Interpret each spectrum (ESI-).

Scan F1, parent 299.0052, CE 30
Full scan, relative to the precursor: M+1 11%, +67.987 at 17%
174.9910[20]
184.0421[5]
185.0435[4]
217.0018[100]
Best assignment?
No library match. Ranked ion formulas (unconfirmed): C9H4FN4O7- 0.17. Elutes at 692 s.

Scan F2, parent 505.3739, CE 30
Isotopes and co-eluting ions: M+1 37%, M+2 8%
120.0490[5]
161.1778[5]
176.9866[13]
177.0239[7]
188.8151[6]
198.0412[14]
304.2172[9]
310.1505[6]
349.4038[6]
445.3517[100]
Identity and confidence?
Tentative composition C27H53O8-. A better scan would help confirm this. Elutes at 692 s.
Peak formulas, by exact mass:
  m/z 445.3517 C25H49O6- loss of C2H4O2

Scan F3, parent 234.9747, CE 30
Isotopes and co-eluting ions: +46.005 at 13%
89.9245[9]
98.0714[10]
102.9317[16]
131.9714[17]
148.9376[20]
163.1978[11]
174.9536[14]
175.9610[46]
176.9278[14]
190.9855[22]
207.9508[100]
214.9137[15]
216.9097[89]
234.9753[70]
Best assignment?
Reads as inorganic or metal-containing ion. Elutes at 692 s.

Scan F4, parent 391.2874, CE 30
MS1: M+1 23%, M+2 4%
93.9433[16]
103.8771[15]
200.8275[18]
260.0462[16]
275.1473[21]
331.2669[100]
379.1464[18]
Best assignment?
Tentative composition C21H43O4S-. A better scan would help confirm this. Elutes at 693 s.

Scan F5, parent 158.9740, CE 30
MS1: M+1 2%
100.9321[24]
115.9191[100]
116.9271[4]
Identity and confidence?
Reads as inorganic or metal-containing ion. Elutes at 693 s.

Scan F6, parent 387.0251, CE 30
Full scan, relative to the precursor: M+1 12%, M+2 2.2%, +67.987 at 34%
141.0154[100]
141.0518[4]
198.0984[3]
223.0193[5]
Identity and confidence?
Reads as salt cluster ion (C10H15O10Na4-). Elutes at 693 s.

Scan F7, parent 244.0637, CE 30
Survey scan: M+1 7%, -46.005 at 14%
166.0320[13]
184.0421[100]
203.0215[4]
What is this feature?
Tentative composition C10H14NO4S-. A better scan would help confirm this. Elutes at 693 s.
Peak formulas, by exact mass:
  m/z 166.0320 C8H8NOS- loss of C2H6O3
  m/z 184.0421 C8H10NO2S- loss of C2H4O2

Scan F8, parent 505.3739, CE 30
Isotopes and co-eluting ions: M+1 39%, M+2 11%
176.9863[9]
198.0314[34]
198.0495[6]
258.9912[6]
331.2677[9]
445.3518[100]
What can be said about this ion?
Tentative composition C27H53O8-. A better scan would help confirm this. Elutes at 695 s.
Peak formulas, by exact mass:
  m/z 445.3518 C25H49O6- loss of C2H4O2

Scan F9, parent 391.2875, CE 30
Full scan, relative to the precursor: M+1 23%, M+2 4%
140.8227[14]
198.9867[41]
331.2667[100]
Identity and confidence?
Tentative composition C21H43O4S-. A better scan would help confirm this. Elutes at 695 s.
Peak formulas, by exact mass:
  m/z 331.2667 C19H39O2S- loss of C2H4O2

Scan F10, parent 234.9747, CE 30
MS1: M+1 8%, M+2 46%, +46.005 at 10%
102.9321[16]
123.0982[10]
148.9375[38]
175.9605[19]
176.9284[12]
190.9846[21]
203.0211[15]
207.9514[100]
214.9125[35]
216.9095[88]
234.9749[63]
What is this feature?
Reads as inorganic or metal-containing ion. Elutes at 695 s.

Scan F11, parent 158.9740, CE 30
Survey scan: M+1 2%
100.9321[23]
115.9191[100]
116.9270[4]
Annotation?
Reads as inorganic or metal-containing ion. Elutes at 696 s.

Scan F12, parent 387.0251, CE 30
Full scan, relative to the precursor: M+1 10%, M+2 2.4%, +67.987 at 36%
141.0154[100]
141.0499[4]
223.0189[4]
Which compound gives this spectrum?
Reads as salt cluster ion (C10H15O10Na4-). Elutes at 696 s.

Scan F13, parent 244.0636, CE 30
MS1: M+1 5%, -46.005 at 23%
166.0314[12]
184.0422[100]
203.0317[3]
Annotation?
Tentative composition C10H14NO4S-. A better scan would help confirm this. Elutes at 696 s.
Peak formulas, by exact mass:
  m/z 166.0314 C8H8NOS- loss of C2H6O3
  m/z 184.0422 C8H10NO2S- loss of C2H4O2

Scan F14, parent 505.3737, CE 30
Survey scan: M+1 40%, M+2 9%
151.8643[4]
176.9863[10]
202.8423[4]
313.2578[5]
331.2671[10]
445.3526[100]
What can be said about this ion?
Tentative composition C27H53O8-. A better scan would help confirm this. Elutes at 697 s.

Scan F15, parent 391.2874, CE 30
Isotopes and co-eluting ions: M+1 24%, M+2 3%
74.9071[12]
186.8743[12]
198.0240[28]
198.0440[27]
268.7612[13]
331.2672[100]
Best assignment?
Tentative composition C21H43O4S-. A better scan would help confirm this. Elutes at 697 s.

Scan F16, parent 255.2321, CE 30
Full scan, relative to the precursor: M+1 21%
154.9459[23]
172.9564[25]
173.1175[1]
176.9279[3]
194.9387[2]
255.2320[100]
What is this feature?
Tentative composition C16H31O2-. Elutes at 697 s.

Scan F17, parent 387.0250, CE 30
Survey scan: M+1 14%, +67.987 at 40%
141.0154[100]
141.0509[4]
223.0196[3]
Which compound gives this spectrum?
Reads as salt cluster ion (C10H15O10Na4-). Elutes at 699 s.

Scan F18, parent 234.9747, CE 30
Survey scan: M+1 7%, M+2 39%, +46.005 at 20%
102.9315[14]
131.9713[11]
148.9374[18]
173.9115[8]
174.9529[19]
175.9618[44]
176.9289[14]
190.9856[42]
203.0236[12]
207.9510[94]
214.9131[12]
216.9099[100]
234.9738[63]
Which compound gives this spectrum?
Reads as inorganic or metal-containing ion. Elutes at 699 s.

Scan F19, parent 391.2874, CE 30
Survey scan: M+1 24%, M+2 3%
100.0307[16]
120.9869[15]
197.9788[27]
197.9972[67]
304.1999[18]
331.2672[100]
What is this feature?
Tentative composition C21H43O4S-. A better scan would help confirm this. Elutes at 699 s.

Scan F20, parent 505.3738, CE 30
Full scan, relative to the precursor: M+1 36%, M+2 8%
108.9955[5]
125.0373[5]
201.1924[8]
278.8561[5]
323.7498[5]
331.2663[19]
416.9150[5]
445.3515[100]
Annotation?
Tentative composition C27H53O8-. Elutes at 700 s.
Peak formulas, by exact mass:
  m/z 445.3515 C25H49O6- loss of C2H4O2

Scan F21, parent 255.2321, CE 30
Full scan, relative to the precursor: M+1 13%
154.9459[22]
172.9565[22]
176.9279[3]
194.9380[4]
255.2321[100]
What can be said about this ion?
Tentative composition C16H31O2-. Elutes at 700 s.

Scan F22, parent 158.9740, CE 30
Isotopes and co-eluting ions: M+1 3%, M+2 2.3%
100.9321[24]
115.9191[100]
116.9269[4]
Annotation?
Reads as inorganic or metal-containing ion. Elutes at 701 s.

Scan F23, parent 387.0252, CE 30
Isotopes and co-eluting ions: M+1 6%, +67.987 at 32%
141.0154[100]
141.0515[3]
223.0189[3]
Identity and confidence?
Reads as salt cluster ion (C10H15O10Na4-). Elutes at 701 s.

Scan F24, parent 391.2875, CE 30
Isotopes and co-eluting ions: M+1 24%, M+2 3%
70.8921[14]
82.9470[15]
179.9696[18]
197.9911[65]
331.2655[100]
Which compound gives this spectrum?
Tentative composition C21H43O4S-. A better scan would help confirm this. Elutes at 702 s.

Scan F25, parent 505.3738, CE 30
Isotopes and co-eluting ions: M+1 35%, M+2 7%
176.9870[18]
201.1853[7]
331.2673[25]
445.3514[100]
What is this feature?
Tentative composition C27H53O8-. A better scan would help confirm this. Elutes at 702 s.
Peak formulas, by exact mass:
  m/z 201.1853 C12H25O2-
  m/z 445.3514 C25H49O6- loss of C2H4O2

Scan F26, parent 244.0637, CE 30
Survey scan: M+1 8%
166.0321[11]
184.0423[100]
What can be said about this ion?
Tentative composition C10H14NO4S-. A better scan would help confirm this. Elutes at 702 s.
Peak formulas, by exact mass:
  m/z 166.0321 C8H8NOS- loss of C2H6O3
  m/z 184.0423 C8H10NO2S- loss of C2H4O2

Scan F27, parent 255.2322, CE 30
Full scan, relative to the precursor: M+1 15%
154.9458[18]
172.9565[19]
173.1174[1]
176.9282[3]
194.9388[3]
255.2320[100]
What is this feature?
Tentative composition C16H31O2-. Elutes at 703 s.

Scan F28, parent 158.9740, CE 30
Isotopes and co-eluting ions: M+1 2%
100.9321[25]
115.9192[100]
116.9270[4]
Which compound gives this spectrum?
Reads as inorganic or metal-containing ion. Elutes at 704 s.

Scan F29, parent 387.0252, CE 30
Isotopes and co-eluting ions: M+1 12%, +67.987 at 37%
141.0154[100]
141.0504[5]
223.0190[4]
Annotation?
Reads as salt cluster ion (C10H15O10Na4-). Elutes at 704 s.

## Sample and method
Source: Homo sapiens
Mass spectrometer: Thermo Q Exactive Plus Orbitrap
Material: jejunum lumen supernatant
Method: CSH, negative mode
Time: time point 16
Run details: factor: Time point 16
Title: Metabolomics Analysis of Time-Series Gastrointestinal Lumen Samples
